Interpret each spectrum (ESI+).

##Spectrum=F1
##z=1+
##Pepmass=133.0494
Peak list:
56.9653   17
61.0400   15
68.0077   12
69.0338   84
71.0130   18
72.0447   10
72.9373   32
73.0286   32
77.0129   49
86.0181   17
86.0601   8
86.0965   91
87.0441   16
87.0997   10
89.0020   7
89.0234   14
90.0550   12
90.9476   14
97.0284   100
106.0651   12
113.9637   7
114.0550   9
Precursor loses 2 H2O to 97.0284, CH2O2 to 87.0441, C2H4O2 to 73.0286, CH2O2 + H2O to 69.0338. By mass alone: 89.0234 C3H5O3+, 87.0441 C4H7O2+, 73.0286 C3H5O2+, 72.0447 C3H6NO+, 71.0130 C3H3O2+, 69.0338 C4H5O+. Observed at 0.2 min.

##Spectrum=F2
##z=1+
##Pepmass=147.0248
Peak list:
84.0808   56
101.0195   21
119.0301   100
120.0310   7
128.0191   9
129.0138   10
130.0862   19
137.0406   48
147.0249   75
Probably not a sample metabolite as such: magnesium adduct ion, MgC2H7N2O4+. Confidence 0.55. Observed at 0.2 min.

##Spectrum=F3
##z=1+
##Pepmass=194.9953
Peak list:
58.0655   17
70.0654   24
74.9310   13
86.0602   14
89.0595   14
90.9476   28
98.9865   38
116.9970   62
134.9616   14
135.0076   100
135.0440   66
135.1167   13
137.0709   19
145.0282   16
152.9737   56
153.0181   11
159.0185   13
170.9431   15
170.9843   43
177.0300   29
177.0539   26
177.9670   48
Probably not a sample metabolite as such: calcium adduct ion, CaC2H8N4O2Cl+. Confidence 0.63. Observed at 0.1 min.

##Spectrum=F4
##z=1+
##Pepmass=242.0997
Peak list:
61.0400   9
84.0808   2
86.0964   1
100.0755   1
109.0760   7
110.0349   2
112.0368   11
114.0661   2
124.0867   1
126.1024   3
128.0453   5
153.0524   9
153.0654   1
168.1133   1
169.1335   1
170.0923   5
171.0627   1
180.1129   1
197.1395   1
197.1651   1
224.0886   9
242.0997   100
Likely pantothenic acid, CC(C)(CO)C(O)C(=O)NCCC(=O)O or a close isomer (C9H17NO5, [M+Na]+). Confidence 0.72. Observed at 0.5 min.
Candidates for C9H17NO5 [M+Na]+, with the chance of each: pantothenic acid, CC(C)(CO)C(O)C(=O)NCCC(=O)O 40%; something else 60%
Fragment ions: 242.0997: C9H17NNaO5+ (precursor); 224.0886: C9H15NNaO4+ (H2O lost); 171.0627: C6H12NaO4+ (C3H5NO lost); 153.0524: C6H10NaO3+ (C3H7NO2 lost); 112.0368: C3H7NNaO2+; 100.0755: C5H10NO+; 86.0964: C5H12N+; 84.0808: C5H10N+

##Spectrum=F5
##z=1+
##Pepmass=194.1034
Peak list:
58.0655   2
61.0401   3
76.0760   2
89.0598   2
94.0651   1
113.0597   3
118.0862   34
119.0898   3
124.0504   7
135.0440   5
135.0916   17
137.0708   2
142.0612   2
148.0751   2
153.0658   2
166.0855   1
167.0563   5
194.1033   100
C8H12N5O+; most likely C8H11N5O as [M+H]+. No structure assigned. Observed at 0.5 min.

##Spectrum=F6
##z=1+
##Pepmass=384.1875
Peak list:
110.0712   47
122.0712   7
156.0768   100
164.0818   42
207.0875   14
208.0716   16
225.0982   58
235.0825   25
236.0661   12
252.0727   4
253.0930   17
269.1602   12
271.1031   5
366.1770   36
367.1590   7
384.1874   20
Tentatively CC(C)CC(NC(=O)C(Cc1cnc[nH]1)NC(=O)C(N)CC(=O)O)C(=O)O or a related isomer (C16H25N5O6, [M+H]+). Confidence 0.51. Observed at 0.5 min.
Fragment ions: 384.1874: C16H26N5O6+ (precursor); 366.1770: C16H24N5O5+ (H2O lost); 271.1031: C10H15N4O5+; 269.1602: C12H21N4O3+; 253.0930: C10H13N4O4+; 252.0727: C9H10N5O4+; 236.0661: C10H10N3O4+; 235.0825: C10H11N4O3+; 225.0982: C9H13N4O3+; 208.0716: C9H10N3O3+; 207.0875: C9H11N4O2+; 164.0818: C8H10N3O+; 156.0768: C6H10N3O2+; 122.0712: C6H8N3+; 110.0712: C5H8N3+

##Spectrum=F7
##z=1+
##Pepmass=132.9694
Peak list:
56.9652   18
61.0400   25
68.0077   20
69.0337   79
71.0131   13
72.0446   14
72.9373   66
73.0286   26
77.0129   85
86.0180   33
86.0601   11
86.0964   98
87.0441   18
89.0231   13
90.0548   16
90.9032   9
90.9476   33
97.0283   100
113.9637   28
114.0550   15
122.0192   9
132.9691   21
No annotation. Observed at 0.2 min.

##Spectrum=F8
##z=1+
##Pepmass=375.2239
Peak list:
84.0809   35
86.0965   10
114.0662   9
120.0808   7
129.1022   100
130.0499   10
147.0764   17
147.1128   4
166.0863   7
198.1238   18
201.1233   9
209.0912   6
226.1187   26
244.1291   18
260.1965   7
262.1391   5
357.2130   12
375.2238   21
Tentatively Leu-Lys-Asp, CC(C)CC(N)C(=O)NC(CCCCN)C(=O)NC(CC(=O)O)C(=O)O or a related isomer (C16H30N4O6, [M+H]+). Confidence 0.51. Observed at 0.5 min.
Fragment ions: 375.2238: C16H31N4O6+ (precursor); 357.2130: C16H29N4O5+ (H2O lost); 262.1391: C10H20N3O5+; 260.1965: C12H26N3O3+; 244.1291: C10H18N3O4+; 226.1187: C10H16N3O3+; 201.1233: C9H17N2O3+; 198.1238: C9H16N3O2+; 166.0863: C9H12NO2+; 147.1128: C6H15N2O2+; 147.0764: C5H11N2O3+; 130.0499: C5H8NO3+; 129.1022: C6H13N2O+; 120.0808: C8H10N+; 114.0662: C4H8N3O+; 86.0965: C5H12N+; 84.0809: C5H10N+

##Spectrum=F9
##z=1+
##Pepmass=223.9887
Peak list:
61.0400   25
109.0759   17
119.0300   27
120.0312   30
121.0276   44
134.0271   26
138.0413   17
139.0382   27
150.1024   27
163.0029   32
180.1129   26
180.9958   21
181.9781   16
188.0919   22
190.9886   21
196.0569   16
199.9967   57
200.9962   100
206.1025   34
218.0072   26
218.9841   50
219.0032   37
Likely inorganic or metal-containing ion. A better scan would help confirm this. Confidence 0.52. Observed at 0.2 min.

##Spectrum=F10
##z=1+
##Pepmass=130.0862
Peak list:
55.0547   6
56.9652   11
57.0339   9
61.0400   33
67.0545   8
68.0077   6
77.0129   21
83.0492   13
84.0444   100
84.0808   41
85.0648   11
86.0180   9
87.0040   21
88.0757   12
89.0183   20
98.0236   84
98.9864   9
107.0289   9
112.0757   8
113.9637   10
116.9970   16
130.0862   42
C6H12NO2+; most likely C6H11NO2 as [M+H]+. No structure assigned. Observed at 0.2 min.

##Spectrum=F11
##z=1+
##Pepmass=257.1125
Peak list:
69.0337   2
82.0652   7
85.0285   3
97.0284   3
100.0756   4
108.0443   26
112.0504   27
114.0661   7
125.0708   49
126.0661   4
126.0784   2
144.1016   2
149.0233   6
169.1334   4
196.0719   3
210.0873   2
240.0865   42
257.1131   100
C11H17N2O5+; most likely C11H16N2O5 as [M+H]+. No structure assigned. Confidence 0.81. Observed at 0.4 min.
Candidates for C11H16N2O5 [M+H]+, with the chance of each: 1-(beta-Ribofuranosyl)-1,4-dihydronicotinamide, NC(=O)C1=CN(C2OC(CO)C(O)C2O)C=CC1 45%; something else 55%
Fragment ions: 257.1131: C11H17N2O5+ (precursor); 240.0865: C11H14NO5+ (NH3 lost); 169.1334: C9H17N2O+ (C2O4 lost); 149.0233: C8H5O3+; 144.1016: C7H14NO2+; 125.0708: C6H9N2O+; 108.0443: C6H6NO+; 100.0756: C5H10NO+; 97.0284: C5H5O2+; 85.0285: C4H5O2+; 82.0652: C5H8N+; 69.0337: C4H5O+

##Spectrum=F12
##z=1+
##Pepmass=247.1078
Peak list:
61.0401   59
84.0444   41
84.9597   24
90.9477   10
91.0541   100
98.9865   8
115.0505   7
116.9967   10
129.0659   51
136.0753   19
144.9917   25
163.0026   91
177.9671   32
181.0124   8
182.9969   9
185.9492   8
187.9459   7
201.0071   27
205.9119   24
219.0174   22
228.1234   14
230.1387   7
Likely Antineoplaston A10, O=C1CCC(NC(=O)Cc2ccccc2)C(=O)N1 or a close isomer (C13H14N2O3, [M+H]+). Confidence 0.78. Observed at 0.1 min.
Candidates for C13H14N2O3 [M+H]+, with the chance of each: Antineoplaston A10, O=C1CCC(NC(=O)Cc2ccccc2)C(=O)N1 41%; O=C1CCC(NC(=O)C2=CC=CCC=C2)C(=O)N1 4%; something else 55%
Fragment ions: 136.0753: C8H10NO+; 129.0659: C5H9N2O2+; 115.0505: C4H7N2O2+; 91.0541: C7H7+; 84.0444: C4H6NO+

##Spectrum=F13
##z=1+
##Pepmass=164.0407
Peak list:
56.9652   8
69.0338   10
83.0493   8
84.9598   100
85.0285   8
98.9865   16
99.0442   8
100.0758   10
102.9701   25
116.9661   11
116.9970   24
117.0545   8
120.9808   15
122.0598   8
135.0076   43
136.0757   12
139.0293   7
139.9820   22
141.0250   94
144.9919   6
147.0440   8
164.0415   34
Unassigned. Observed at 0.1 min.

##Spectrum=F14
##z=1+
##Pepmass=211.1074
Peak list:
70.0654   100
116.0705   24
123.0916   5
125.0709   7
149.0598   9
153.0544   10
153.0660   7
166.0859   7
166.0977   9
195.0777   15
C10H15N2O3+; most likely C10H14N2O3 as [M+H]+. No structure assigned. Confidence 0.74. Observed at 0.4 min.
Fragment ions: 166.0859: C9H12NO2+ (CH3NO lost); 153.0660: C7H9N2O2+ (C3H6O lost); 153.0544: C8H9O3+ (C2H6N2 lost); 149.0598: C9H9O2+ (CH6N2O lost); 125.0709: C6H9N2O+ (C4H6O2 lost); 123.0916: C7H11N2+ (C3H4O3 lost); 116.0705: C5H10NO2+ (C5H5NO lost); 70.0654: C4H8N+

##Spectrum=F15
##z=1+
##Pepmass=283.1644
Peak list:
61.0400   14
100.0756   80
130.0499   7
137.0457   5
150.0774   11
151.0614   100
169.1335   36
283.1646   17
By mass alone: 169.1335 C9H17N2O+, 150.0774 C6H8N5+, 130.0499 C5H8NO3+, 100.0756 C5H10NO+. Observed at 0.5 min.

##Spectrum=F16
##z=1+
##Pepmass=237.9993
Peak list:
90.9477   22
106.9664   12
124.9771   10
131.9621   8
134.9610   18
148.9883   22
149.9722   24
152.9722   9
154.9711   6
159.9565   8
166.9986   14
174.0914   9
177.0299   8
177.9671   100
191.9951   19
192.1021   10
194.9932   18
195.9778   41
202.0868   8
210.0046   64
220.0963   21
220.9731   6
Likely inorganic or metal-containing ion. Confidence 0.80. Observed at 0.1 min.

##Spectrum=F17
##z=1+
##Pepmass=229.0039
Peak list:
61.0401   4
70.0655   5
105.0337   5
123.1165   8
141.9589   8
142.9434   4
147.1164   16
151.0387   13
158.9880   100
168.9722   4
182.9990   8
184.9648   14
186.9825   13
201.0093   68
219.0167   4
Precursor loses CO to 201.0093. Observed at 0.1 min.

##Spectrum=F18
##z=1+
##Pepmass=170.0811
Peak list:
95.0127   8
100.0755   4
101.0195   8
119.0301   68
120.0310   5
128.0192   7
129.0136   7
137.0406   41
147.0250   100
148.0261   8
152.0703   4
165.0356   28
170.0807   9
The ion is C8H12NO3+. A better scan would help confirm this. Some main peaks are unassigned, so the spectrum may be mixed. Observed at 0.2 min.

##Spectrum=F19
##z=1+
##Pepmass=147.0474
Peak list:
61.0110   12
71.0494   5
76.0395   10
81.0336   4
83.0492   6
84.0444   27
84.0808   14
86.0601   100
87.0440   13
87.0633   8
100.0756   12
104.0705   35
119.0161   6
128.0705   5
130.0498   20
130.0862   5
By mass alone: 87.0440 C4H7O2+, 86.0601 C4H8NO+, 84.0444 C4H6NO+, 83.0492 C5H7O+. Observed at 0.5 min.

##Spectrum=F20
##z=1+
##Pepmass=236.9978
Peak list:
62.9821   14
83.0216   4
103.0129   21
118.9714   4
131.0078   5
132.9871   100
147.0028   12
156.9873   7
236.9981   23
Likely inorganic or metal-containing ion. A better scan would help confirm this. Confidence 0.78. Observed at 0.3 min.

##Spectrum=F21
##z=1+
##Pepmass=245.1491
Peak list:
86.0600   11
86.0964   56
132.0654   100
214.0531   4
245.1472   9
Likely CC(C)CC(N)C(=O)N1CC(O)CC1C(=O)O or a close isomer (C11H20N2O4, [M+H]+). Likely class: Carboxylic acids and derivatives. Confidence 0.70. Observed at 0.4 min.
Candidates for C11H20N2O4 [M+H]+, with the chance of each: CC(C)CC(N)C(=O)N1CC(O)CC1C(=O)O 70%; isoleucyl-hydroxyproline, CCC(C)C(N)C(=O)N1CC(O)CC1C(=O)O 13%; something else 17%
Fragment ions: 245.1472: C11H21N2O4+ (precursor); 132.0654: C5H10NO3+; 86.0964: C5H12N+; 86.0600: C4H8NO+

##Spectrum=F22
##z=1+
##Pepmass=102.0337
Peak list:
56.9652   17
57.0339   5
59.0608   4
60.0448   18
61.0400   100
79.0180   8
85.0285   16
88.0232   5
No confident match or formula. Observed at 0.1 min.

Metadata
Sample origin: Homo sapiens
Mass spectrometer: Q Exactive
Sample: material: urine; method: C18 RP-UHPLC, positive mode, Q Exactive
Project: IIN - Seed Urine Data
Accession: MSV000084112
